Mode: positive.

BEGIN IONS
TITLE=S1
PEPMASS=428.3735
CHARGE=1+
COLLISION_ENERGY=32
80.9479 9
83.0859 5 C6H11+
90.0551 6 C3H8NO2+
135.1176 5 C10H15+
146.1441 5
160.0788 4
184.0718 5
309.2782 100 C20H37O2+ loss of C5H13NO2
428.3710 46 C25H50NO4+ precursor
END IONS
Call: Tentatively CCCCCCCCC=CCCCCCCCC(=O)OCC[N+](C)(CCO)CCO or a related isomer (C25H50NO4, [M]+). Elutes at 14.5 min.
Chance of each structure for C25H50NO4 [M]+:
CCCCCCCCC=CCCCCCCCC(=O)OCC[N+](C)(CCO)CCO, p=55%
something else, p=45%

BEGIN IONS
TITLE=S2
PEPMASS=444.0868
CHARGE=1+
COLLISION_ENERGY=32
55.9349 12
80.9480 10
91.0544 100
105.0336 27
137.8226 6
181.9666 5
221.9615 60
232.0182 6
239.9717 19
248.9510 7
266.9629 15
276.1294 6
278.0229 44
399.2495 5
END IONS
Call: Candidate ion formulas, none certain: C20H20N3O5P2+, score 0.16. Small ions: 91.0544 C7H7+. Possible markers: 91.0544 (benzyl or tropylium). Elutes at 14.3 min.

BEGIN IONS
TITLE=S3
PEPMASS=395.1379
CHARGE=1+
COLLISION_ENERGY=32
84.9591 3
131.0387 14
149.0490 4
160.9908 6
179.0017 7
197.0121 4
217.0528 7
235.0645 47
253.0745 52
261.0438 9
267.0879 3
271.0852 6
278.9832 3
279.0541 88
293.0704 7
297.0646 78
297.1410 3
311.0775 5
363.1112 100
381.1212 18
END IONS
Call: Candidate ion formulas, none certain: C17H23N4O5S+, score 0.21. Neutral losses: CH4O to 363.1112. Elutes at 14.4 min.

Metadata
Acquired on: Thermo Q Exactive HF-X Orbitrap
Run type: pooled QC
This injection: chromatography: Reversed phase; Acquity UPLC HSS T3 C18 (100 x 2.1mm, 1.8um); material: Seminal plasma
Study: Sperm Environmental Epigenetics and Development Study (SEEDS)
